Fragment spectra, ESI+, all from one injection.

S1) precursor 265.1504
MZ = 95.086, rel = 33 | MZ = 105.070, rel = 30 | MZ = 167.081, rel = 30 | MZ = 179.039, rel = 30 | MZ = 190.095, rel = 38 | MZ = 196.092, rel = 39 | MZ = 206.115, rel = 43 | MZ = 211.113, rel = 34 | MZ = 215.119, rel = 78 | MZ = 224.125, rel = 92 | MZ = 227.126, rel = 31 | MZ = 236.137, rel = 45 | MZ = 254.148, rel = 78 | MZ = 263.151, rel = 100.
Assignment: No confident match or formula. Retention 297 s.

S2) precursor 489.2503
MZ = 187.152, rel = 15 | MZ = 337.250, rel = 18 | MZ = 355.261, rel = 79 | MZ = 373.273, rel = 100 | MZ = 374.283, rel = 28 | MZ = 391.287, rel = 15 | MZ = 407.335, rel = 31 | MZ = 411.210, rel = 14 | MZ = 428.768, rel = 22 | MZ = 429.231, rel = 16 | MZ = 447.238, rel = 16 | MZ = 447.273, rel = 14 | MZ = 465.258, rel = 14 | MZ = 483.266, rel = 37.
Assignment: C24H41O8S+; most likely C24H40O8S as [M+H]+. No structure assigned. Much of the strong signal is not assigned to this ion. Retention 297 s.

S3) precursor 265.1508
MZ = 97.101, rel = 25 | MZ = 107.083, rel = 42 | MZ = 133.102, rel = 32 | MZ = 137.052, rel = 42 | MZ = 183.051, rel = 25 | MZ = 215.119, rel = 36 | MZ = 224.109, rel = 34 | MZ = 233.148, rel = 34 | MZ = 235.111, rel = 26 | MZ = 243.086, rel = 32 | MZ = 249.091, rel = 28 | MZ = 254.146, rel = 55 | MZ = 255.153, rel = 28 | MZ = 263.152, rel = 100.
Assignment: Fragments with one fitting formula: 97.101 C7H13+. Retention 299 s.

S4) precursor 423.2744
MZ = 133.103, rel = 7 | MZ = 147.114, rel = 6 | MZ = 279.168, rel = 5 | MZ = 351.234, rel = 28, ion = C24H31O2+ (H8O4 lost) | MZ = 352.240, rel = 7 | MZ = 353.241, rel = 7 | MZ = 369.243, rel = 22, ion = C24H33O3+ (3 H2O lost) | MZ = 370.243, rel = 5 | MZ = 387.252, rel = 100, ion = C24H35O4+ (2 H2O lost) | MZ = 388.253, rel = 23 | MZ = 389.255, rel = 7 | MZ = 405.261, rel = 13, ion = C24H37O5+ (H2O lost) | MZ = 421.298, rel = 5 | MZ = 423.274, rel = 6, ion = C24H39O6+ (precursor).
Assignment: C24H39O6+; most likely C24H38O6 as [M+H]+. No structure assigned. Retention 299 s.

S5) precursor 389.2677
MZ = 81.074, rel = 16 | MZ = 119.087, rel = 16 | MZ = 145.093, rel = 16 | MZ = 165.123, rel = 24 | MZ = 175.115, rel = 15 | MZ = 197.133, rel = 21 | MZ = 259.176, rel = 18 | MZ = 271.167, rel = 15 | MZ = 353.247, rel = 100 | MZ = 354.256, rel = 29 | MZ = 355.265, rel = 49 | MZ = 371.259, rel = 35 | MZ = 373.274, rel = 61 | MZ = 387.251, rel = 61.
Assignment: Ion formula C24H37O4+; adduct and structure open. Retention 300 s.

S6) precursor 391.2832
MZ = 135.117, rel = 6, ion = C10H15+ | MZ = 145.101, rel = 5, ion = C11H13+ | MZ = 147.116, rel = 9, ion = C11H15+ | MZ = 159.116, rel = 15, ion = C12H15+ | MZ = 161.132, rel = 11, ion = C12H17+ | MZ = 173.131, rel = 9, ion = C13H17+ | MZ = 195.137, rel = 8, ion = C12H19O2+ (C12H20O2 lost) | MZ = 213.165, rel = 5, ion = C16H21+ (C8H18O4 lost) | MZ = 337.253, rel = 13, ion = C24H33O+ (3 H2O lost) | MZ = 355.262, rel = 100, ion = C24H35O2+ (2 H2O lost) | MZ = 356.266, rel = 24 | MZ = 373.273, rel = 74, ion = C24H37O3+ (H2O lost) | MZ = 374.275, rel = 16 | MZ = 391.281, rel = 9, ion = C24H39O4+ (precursor).
Assignment: [M+H-H2O]+ of C24H40O5; a weak lead is cholic acid, CC(CCC(=O)O)C1CCC2C3C(O)CC4CC(O)CCC4(C)C3CC(O)C12C or something close to it. Class: Steroids and steroid derivatives. Retention 304 s.
Chance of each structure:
3beta-Hydroxy-11-oxo-5beta-cholan-24-oic Acid, CC(CCC(=O)O)C1CCC2C3CCC4CC(O)CCC4(C)C3C(=O)CC12C as [M+H]+ (0.06)
cholic acid, CC(CCC(=O)O)C1CCC2C3C(O)CC4CC(O)CCC4(C)C3CC(O)C12C as [M+H-H2O]+ (0.04)
3a,7k-chenodeoxy-cholic-acid, CC(CCC(=O)O)C1CCC2C3C(=O)CC4CC(O)CCC4(C)C3CCC12C as [M+H]+ (0.04)
something else (0.86)

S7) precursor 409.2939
MZ = 133.099, rel = 11, ion = C10H13+ | MZ = 159.116, rel = 15, ion = C12H15+ | MZ = 161.132, rel = 10, ion = C12H17+ | MZ = 173.130, rel = 12, ion = C13H17+ | MZ = 213.165, rel = 10 | MZ = 337.250, rel = 15, ion = C24H33O+ (H8O4 lost) | MZ = 353.244, rel = 33 | MZ = 354.253, rel = 11 | MZ = 355.261, rel = 100, ion = C24H35O2+ (3 H2O lost) | MZ = 356.265, rel = 21 | MZ = 371.256, rel = 37 | MZ = 372.262, rel = 13 | MZ = 373.275, rel = 87, ion = C24H37O3+ (2 H2O lost) | MZ = 374.276, rel = 24.
Assignment: [M+H]+ of C24H40O5; probably Muricholic acid, CC(CCC(=O)O)C1CCC2C3C(O)C(O)C4CC(O)CCC4(C)C3CCC12C or a near isomer. Class: Steroids and steroid derivatives. Retention 307 s.
Chance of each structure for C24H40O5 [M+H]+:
Muricholic acid, CC(CCC(=O)O)C1CCC2C3C(O)C(O)C4CC(O)CCC4(C)C3CCC12C (0.18)
3alpha,11beta,12beta-Trihydroxy-5beta-cholan-24-oic Acid, CC(CCC(=O)O)C1CCC2C3CCC4CC(O)CCC4(C)C3C(O)C(O)C12C (0.04)
3beta,5alpha,6beta-Trihydroxycholan-24-oic Acid, CC(CCC(=O)O)C1CCC2C3CC(O)C4(O)CC(O)CCC4(C)C3CCC12C (0.03)
something else (0.75)

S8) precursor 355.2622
MZ = 95.085, rel = 4, ion = C7H11+ | MZ = 143.086, rel = 4, ion = C11H11+ | MZ = 147.117, rel = 8, ion = C11H15+ | MZ = 159.118, rel = 13 | MZ = 161.132, rel = 7, ion = C12H17+ (C12H18O2 lost) | MZ = 187.146, rel = 6 | MZ = 245.153, rel = 8, ion = C16H21O2+ (C8H14 lost) | MZ = 253.159, rel = 4, ion = C18H21O+ (C6H14O lost) | MZ = 271.168, rel = 8, ion = C18H23O2+ (C6H12 lost) | MZ = 297.185, rel = 6, ion = C20H25O2+ (C4H10 lost) | MZ = 319.242, rel = 7, ion = C24H31+ (2 H2O lost) | MZ = 337.250, rel = 11, ion = C24H33O+ (H2O lost) | MZ = 353.247, rel = 20 | MZ = 355.262, rel = 100, ion = C24H35O2+ (precursor).
Assignment: C24H35O2+; most likely C24H38O4 as [M+H-2H2O]+. No structure assigned. Retention 310 s.
Chance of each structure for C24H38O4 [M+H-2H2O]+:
Apocholic acid, CC(CCC(=O)O)C1CCC2=C3CCC4CC(O)CCC4(C)C3CC(O)C21C (0.27)
3a,7k-chenodeoxy-cholic-acid, CC(CCC(=O)O)C1CCC2C3C(=O)CC4CC(O)CCC4(C)C3CCC12C (0.08)
something else (0.65)

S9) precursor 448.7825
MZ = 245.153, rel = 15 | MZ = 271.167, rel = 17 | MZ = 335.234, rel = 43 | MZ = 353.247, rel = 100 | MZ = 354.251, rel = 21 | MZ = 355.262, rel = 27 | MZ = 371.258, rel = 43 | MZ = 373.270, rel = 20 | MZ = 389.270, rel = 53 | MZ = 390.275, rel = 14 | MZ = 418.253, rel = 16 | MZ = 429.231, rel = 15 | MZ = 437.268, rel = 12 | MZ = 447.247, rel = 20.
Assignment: Not annotated. Retention 310 s.

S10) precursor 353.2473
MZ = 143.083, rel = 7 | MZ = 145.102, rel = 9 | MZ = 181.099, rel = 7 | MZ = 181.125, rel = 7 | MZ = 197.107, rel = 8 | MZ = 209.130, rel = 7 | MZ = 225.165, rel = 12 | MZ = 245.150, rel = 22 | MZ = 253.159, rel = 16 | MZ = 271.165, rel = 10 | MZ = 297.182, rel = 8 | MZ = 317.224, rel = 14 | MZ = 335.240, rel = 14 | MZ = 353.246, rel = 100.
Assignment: Best ion formula, uncertain: C24H33O2+. May be an in-source fragment. Retention 313 s.

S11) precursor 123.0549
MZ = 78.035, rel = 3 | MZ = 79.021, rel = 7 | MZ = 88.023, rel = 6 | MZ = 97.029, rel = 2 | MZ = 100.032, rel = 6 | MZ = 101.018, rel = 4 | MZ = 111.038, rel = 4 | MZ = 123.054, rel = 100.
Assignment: Best ion formula, uncertain: C6H7N2O+. This scan alone may not settle the call. Retention 315 s.

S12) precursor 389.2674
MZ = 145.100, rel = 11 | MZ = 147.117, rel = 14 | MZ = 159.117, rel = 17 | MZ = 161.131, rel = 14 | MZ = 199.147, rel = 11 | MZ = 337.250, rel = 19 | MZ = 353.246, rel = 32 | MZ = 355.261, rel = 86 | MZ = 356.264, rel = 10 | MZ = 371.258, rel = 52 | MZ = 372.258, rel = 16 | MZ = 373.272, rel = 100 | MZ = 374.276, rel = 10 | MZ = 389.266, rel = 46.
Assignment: Ion formula C24H37O4+; adduct and structure open. Retention 315 s.

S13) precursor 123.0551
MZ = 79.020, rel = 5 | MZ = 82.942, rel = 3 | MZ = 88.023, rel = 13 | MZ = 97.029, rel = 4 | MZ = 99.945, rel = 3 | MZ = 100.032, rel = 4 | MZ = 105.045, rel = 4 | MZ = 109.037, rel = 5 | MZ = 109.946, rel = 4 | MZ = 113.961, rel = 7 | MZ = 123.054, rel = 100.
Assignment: Best ion formula, uncertain: C6H7N2O+. This scan alone may not settle the call. Retention 316 s.

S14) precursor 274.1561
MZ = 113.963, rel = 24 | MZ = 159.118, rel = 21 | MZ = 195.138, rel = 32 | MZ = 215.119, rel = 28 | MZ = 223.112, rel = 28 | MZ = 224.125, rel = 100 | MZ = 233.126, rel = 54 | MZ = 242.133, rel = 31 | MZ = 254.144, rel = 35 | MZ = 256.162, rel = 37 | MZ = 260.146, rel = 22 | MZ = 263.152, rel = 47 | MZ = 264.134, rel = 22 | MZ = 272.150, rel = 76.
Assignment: No annotation. Retention 319 s.

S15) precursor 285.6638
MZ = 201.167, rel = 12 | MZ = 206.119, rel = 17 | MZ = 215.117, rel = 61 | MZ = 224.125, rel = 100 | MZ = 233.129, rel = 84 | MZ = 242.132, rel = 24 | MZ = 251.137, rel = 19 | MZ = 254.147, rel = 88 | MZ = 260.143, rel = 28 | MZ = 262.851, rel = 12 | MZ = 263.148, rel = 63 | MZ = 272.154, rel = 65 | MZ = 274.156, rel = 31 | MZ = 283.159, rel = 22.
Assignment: Unassigned. Retention 320 s.

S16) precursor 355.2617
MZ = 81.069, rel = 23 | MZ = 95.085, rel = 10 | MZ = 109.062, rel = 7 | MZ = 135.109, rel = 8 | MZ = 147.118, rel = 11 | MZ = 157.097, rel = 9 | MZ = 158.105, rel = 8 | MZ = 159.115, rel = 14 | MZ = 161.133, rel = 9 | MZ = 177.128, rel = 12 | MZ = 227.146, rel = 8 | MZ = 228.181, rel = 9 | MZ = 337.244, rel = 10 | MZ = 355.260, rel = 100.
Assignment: Best ion formula, uncertain: C24H35O2+. Retention 320 s.

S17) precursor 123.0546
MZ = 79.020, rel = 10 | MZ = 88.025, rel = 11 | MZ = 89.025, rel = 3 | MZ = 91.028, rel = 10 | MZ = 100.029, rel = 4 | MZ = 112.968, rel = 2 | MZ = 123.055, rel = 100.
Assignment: Best ion formula, uncertain: C6H7N2O+. This scan alone may not settle the call. Retention 320 s.

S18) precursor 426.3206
MZ = 145.103, rel = 5 | MZ = 161.131, rel = 7, ion = C12H17+ | MZ = 199.145, rel = 6 | MZ = 337.250, rel = 10, ion = C24H33O+ (H11NO4 lost) | MZ = 353.244, rel = 8 | MZ = 355.261, rel = 100, ion = C24H35O2+ (H9NO3 lost) | MZ = 356.266, rel = 22 | MZ = 371.254, rel = 5 | MZ = 372.233, rel = 5 | MZ = 373.274, rel = 87, ion = C24H37O3+ (2 H2O + NH3 lost) | MZ = 374.276, rel = 27 | MZ = 389.263, rel = 8 | MZ = 391.274, rel = 8 | MZ = 426.321, rel = 45, ion = C24H44NO5+ (precursor).
Assignment: [M+NH4]+ of C24H40O5; a weak lead is cholic acid, CC(CCC(=O)O)C1CCC2C3C(O)CC4CC(O)CCC4(C)C3CC(O)C12C or something close to it. Class: Steroids and steroid derivatives. This scan alone may not settle the call. Retention 321 s.
Chance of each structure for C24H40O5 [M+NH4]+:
Muricholic acid, CC(CCC(=O)O)C1CCC2C3C(O)C(O)C4CC(O)CCC4(C)C3CCC12C (0.23)
cholic acid, CC(CCC(=O)O)C1CCC2C3C(O)CC4CC(O)CCC4(C)C3CC(O)C12C (0.07)
1,3,12-Trihydroxycholan-24-oic acid, CC(CCC(=O)O)C1CCC2C3CCC4CC(O)CC(O)C4(C)C3CC(O)C12C (0.04)
1beta,3alpha,7alpha-Trihydroxy-5beta-cholan-24-oic Acid, CC(CCC(=O)O)C1CCC2C3C(O)CC4CC(O)CC(O)C4(C)C3CCC12C (0.03)
something else (0.63)

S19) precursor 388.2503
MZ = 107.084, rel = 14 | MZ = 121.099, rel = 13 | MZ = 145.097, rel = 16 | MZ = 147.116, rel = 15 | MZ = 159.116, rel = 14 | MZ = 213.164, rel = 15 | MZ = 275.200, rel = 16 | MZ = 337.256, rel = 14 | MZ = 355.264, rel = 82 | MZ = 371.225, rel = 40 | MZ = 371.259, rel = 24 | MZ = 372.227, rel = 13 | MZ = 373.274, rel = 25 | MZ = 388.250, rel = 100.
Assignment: Losses from the precursor: NH3 to 371.225. Fragments with one fitting formula: 147.116 C11H15+. Retention 321 s.

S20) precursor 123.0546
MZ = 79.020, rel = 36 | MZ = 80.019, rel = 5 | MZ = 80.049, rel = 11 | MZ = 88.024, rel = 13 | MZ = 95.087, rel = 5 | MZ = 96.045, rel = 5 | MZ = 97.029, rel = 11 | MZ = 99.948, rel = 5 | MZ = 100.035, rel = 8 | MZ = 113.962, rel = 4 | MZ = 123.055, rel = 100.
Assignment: Best ion formula, uncertain: C6H7N2O+. This scan alone may not settle the call. Retention 322 s.

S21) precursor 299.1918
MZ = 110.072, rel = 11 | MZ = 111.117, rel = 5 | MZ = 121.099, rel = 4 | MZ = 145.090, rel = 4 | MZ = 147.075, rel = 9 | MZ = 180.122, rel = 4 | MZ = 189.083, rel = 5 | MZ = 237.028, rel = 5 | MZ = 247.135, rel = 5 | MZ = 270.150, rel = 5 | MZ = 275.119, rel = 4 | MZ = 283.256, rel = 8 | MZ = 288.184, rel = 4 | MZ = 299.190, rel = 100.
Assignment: Fragments with one fitting formula: 147.075 C5H11N2O3+, 111.117 C8H15+. Retention 322 s.

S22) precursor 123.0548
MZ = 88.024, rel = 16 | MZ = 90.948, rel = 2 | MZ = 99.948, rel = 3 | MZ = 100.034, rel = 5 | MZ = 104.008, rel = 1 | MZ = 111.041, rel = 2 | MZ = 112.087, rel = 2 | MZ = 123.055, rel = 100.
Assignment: Best ion formula, uncertain: C6H7N2O+. Retention 323 s.

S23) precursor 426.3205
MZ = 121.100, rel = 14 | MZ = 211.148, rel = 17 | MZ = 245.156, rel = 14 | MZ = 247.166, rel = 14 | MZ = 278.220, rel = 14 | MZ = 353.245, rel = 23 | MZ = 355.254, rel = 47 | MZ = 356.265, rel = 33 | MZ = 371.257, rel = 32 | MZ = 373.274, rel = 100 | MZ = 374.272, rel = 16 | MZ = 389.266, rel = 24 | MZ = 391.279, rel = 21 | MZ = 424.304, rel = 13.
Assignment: Best ion formula, uncertain: C24H44NO5+. Retention 323 s.

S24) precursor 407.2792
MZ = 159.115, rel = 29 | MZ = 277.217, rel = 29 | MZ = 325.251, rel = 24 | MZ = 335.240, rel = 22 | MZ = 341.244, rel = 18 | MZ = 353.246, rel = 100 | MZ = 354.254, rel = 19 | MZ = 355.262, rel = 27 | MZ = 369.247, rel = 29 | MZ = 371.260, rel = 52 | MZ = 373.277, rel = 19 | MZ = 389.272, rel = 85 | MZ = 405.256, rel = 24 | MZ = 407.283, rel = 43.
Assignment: Ion formula C24H39O5+; adduct and structure open. Retention 325 s.

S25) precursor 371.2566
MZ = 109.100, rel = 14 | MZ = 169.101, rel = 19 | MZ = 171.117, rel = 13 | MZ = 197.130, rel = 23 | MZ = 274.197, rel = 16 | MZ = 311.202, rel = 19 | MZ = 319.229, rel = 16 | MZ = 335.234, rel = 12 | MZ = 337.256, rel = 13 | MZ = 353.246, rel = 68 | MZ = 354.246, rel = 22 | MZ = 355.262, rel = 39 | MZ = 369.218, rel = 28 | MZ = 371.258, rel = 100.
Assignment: Ion formula C24H35O3+; adduct and structure open. May be an in-source fragment. Retention 325 s.

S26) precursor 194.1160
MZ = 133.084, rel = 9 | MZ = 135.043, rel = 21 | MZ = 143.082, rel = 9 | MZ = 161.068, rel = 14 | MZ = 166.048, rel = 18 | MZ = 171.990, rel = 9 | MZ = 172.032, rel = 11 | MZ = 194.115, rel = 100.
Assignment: Best ion formula, uncertain: C11H16NO2+. This scan alone may not settle the call. Retention 326 s.

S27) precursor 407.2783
MZ = 145.101, rel = 8, ion = C11H13+ | MZ = 147.118, rel = 10, ion = C11H15+ | MZ = 157.100, rel = 9, ion = C12H13+ | MZ = 159.120, rel = 9 | MZ = 185.132, rel = 9, ion = C14H17+ | MZ = 335.241, rel = 17 | MZ = 353.247, rel = 100, ion = C24H33O2+ (3 H2O lost) | MZ = 354.252, rel = 23 | MZ = 355.262, rel = 20 | MZ = 371.257, rel = 71, ion = C24H35O3+ (2 H2O lost) | MZ = 372.256, rel = 23 | MZ = 373.271, rel = 8 | MZ = 389.274, rel = 20 | MZ = 390.266, rel = 10.
Assignment: [M+H]+ of C24H38O5; a weak lead is 3-Dehydrocholic acid, CC(CCC(=O)O)C1CCC2C3C(O)CC4CC(=O)CCC4(C)C3CC(O)C12C or something close to it. Class: Steroids and steroid derivatives. Retention 328 s.
Chance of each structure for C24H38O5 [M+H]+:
3-Dehydrocholic acid, CC(CCC(=O)O)C1CCC2C3C(O)CC4CC(=O)CCC4(C)C3CC(O)C12C (0.24)
something else (0.76)

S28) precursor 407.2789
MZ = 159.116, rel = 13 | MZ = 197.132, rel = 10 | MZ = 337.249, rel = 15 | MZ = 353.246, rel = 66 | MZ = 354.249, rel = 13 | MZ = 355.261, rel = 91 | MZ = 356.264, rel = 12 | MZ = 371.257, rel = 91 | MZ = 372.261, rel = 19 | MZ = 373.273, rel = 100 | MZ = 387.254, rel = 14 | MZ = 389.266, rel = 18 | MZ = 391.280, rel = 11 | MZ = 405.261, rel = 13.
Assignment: Ion formula C24H39O5+; adduct and structure open. Retention 329 s.

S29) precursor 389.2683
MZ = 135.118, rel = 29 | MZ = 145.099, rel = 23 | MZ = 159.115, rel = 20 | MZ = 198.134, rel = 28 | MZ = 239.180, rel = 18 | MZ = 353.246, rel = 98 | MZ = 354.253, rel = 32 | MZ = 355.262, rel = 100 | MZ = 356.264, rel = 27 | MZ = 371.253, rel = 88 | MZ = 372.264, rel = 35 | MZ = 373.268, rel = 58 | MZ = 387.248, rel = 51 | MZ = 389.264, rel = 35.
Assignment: Best ion formula, uncertain: C24H37O4+. Retention 330 s.

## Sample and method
Sample origin: Mus musculus
MS platform: maXis
Sample: genotype: wild type; strain: C57Bl/6; health: NASH, obesity; method: reverse phase C18, ESI positive, maXis Impact HD; antibiotics: none; material: feces; treatment: high-fat diet; extract: ethanol-water (9:1); time: 6 months
Project: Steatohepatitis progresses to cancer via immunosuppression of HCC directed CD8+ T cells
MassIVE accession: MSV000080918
